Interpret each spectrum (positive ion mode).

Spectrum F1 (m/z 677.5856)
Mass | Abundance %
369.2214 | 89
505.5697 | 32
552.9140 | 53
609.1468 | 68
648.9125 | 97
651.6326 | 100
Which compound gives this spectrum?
Likely inorganic or metal-containing ion. Estimated probability 0.65. Retention 1626 s. Energy setting: 35.

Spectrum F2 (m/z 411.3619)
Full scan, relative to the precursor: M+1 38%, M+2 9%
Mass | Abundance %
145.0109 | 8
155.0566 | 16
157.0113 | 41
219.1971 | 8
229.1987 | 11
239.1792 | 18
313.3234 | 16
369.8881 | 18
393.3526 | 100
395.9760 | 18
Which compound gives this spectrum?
Tentative composition C29H47O+. Some main peaks are unassigned, so the spectrum may be mixed. Retention 1664 s. Energy setting: 35.

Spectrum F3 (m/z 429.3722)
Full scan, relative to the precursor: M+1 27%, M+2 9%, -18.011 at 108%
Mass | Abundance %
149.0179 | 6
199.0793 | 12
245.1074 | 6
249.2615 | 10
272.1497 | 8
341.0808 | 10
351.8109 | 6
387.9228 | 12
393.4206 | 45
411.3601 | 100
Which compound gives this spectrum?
Tentative composition C29H49O2+. Retention 1688 s. Energy setting: 35.

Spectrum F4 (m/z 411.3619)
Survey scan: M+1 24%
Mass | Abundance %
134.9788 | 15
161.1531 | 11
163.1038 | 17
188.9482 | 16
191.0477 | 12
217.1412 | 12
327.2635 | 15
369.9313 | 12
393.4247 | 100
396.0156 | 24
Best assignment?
Formula: undetermined. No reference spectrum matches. Retention 1697 s. Energy setting: 35.

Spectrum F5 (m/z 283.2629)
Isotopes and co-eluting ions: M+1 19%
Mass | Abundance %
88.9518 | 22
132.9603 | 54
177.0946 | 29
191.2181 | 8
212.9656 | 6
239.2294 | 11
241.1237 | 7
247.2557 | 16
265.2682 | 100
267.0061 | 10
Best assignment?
Tentative composition C18H35O2+. Some main peaks are unassigned, so the spectrum may be mixed. Retention 1746 s. Energy setting: 35.

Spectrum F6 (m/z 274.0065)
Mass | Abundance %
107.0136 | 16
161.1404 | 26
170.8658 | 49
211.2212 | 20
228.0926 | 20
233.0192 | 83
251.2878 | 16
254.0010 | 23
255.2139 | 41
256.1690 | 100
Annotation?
Losses from the precursor: HF to 254.0010. Formula: undetermined. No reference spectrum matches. Retention 1765 s. Energy setting: 35.

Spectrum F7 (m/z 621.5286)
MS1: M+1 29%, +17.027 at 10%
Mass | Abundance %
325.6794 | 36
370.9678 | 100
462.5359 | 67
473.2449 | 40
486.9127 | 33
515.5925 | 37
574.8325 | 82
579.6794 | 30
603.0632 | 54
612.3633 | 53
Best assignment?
Likely inorganic or metal-containing ion. Estimated probability 0.65. Retention 1807 s. Energy setting: 35.

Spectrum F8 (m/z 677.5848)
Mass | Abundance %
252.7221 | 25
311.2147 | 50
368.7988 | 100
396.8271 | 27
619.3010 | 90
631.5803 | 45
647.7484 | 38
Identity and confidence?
Likely inorganic or metal-containing ion. Estimated probability 0.65. Retention 1817 s. Energy setting: 35.

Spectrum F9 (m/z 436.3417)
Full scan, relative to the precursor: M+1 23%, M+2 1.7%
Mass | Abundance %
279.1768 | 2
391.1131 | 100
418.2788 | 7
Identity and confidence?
Tentative composition C26H46NO4+. Some main peaks are unassigned, so the spectrum may be mixed. Retention 1861 s. Energy setting: 35.

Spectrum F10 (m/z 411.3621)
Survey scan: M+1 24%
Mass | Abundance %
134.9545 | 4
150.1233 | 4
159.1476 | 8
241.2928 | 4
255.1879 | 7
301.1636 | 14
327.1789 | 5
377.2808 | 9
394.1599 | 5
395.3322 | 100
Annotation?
Formula candidates: C29H47O+ (24% of fragment height). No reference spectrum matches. Retention 1878 s. Energy setting: 35.

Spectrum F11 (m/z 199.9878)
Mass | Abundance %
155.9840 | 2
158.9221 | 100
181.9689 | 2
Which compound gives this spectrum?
Likely inorganic or metal-containing ion. Estimated probability 0.65. Retention 1946 s. Energy setting: 35.

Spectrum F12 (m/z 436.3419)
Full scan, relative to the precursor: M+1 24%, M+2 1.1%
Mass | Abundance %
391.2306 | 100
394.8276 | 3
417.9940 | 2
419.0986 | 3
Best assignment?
Tentative composition C26H46NO4+. Some main peaks are unassigned, so the spectrum may be mixed. Retention 1984 s. Energy setting: 35.

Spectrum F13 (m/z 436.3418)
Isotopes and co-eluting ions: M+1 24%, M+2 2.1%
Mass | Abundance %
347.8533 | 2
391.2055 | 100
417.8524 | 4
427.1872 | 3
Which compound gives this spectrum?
Tentative composition C26H46NO4+. Some main peaks are unassigned, so the spectrum may be mixed. Retention 2043 s. Energy setting: 35.

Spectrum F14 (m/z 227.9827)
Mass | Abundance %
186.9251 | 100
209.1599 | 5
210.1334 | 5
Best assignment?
Likely inorganic or metal-containing ion. Estimated probability 0.65. Retention 2092 s. Energy setting: 35.

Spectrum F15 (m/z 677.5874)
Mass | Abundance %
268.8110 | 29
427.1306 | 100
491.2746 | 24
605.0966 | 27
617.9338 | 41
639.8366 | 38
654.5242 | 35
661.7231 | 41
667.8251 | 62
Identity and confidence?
Likely inorganic or metal-containing ion. Estimated probability 0.65. The spectrum may be mixed. Retention 2141 s. Energy setting: 35.

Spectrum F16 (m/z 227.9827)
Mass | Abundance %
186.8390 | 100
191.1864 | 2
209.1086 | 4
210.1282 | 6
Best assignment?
Likely inorganic or metal-containing ion. Estimated probability 0.80. Retention 2151 s. Energy setting: 35.

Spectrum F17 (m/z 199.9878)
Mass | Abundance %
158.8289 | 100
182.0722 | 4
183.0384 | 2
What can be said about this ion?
Likely inorganic or metal-containing ion. This scan alone may not settle the call. Estimated probability 0.78. Retention 2153 s. Energy setting: 35.

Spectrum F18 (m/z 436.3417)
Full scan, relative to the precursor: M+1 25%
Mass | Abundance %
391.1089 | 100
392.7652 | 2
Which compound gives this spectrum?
Tentative composition C26H46NO4+. Some main peaks are unassigned, so the spectrum may be mixed. Retention 2156 s. Energy setting: 35.

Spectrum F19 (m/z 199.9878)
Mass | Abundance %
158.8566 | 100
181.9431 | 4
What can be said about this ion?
Likely inorganic or metal-containing ion. Estimated probability 0.65. Retention 2182 s. Energy setting: 35.

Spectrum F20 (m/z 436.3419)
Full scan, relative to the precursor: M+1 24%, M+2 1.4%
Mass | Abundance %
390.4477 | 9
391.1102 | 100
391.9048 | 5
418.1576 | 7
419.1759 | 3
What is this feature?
Tentative composition C26H46NO4+. Some main peaks are unassigned, so the spectrum may be mixed. Retention 2298 s. Energy setting: 35.

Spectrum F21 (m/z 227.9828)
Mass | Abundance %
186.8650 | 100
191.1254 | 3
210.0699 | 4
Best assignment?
Likely inorganic or metal-containing ion. This scan alone may not settle the call. Estimated probability 0.78. Retention 2332 s. Energy setting: 35.

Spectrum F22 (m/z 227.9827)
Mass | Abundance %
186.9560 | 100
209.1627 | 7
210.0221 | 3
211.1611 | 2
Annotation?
Formula candidates: C6H8Cl2NO4+ (54% of fragment height). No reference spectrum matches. Retention 2357 s. Energy setting: 35.

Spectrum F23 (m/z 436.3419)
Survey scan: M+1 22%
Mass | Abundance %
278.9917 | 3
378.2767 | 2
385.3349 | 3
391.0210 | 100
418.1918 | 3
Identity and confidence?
Tentative composition C26H46NO4+. This scan alone may not settle the call. Some main peaks are unassigned, so the spectrum may be mixed. Retention 2392 s. Energy setting: 35.

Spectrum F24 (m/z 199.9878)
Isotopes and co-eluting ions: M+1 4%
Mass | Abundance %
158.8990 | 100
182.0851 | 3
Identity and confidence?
Likely inorganic or metal-containing ion. Estimated probability 0.65. Retention 2442 s. Energy setting: 35.

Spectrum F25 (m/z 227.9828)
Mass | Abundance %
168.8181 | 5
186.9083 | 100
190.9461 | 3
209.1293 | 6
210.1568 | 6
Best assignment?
Likely inorganic or metal-containing ion. Estimated probability 0.80. Retention 2481 s. Energy setting: 35.

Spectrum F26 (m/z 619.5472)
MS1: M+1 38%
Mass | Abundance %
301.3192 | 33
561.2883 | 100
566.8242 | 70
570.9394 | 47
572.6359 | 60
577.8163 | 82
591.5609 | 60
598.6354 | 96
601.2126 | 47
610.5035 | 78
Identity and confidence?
Likely inorganic or metal-containing ion. Estimated probability 0.65. Retention 2533 s. Energy setting: 35.

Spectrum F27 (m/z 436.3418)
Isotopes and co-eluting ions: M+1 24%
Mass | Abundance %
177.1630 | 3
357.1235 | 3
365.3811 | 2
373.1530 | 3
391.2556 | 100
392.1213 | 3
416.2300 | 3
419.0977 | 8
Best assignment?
Tentative composition C26H46NO4+. Some main peaks are unassigned, so the spectrum may be mixed. Retention 2568 s. Energy setting: 35.

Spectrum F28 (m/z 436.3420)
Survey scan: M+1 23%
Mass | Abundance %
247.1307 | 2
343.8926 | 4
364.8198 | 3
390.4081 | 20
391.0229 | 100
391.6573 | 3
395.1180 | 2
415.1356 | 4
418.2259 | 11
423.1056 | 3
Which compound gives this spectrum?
Tentative composition C26H46NO4+. Some main peaks are unassigned, so the spectrum may be mixed. Retention 2620 s. Energy setting: 35.

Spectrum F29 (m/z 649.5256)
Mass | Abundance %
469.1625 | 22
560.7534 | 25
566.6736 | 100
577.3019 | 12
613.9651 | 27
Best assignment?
Likely inorganic or metal-containing ion. Estimated probability 0.65. The spectrum may be mixed. Retention 2692 s. Energy setting: 35.

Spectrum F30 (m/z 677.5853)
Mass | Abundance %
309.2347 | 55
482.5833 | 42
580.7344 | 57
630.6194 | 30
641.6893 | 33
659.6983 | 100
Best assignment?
Likely inorganic or metal-containing ion. Estimated probability 0.65. Retention 2721 s. Energy setting: 35.

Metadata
Mass spectrometer: LTQ-FT (Thermo Fisher Scientific)
Run details: a blank or control run
Data set: LC-MS analysis of parsley
Repository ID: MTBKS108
